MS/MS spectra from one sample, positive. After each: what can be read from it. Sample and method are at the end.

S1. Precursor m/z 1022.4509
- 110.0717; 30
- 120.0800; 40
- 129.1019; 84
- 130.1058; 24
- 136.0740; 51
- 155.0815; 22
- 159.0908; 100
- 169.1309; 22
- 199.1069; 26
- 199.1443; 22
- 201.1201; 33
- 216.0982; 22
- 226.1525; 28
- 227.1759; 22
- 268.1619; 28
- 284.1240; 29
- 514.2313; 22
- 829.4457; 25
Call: Low-mass fragments fit 159.0908 C10H11N2+. Elutes at 7.1 min.

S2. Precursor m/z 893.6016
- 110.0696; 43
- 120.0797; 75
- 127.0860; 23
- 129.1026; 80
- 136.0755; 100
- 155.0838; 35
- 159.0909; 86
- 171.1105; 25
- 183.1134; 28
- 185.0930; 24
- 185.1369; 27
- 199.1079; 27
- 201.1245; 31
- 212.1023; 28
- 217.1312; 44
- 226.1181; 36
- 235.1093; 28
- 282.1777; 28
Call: Low-mass fragments fit 159.0909 C10H11N2+. Elutes at 7.2 min.

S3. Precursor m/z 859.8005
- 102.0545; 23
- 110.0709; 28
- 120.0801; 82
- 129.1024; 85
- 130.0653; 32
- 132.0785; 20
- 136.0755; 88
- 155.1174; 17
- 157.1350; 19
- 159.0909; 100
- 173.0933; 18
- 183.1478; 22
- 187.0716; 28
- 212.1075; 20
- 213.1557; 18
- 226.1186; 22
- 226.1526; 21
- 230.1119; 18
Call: Low-mass fragments fit 159.0909 C10H11N2+, 130.0653 C9H8N+, 102.0545 C4H8NO2+. Elutes at 7.1 min.

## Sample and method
Species: Homo sapiens
Acquired on: maXis
Preparation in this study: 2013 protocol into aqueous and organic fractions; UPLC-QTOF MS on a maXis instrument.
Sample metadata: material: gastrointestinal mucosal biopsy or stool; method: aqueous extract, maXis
Dataset: Human dataset
Accession: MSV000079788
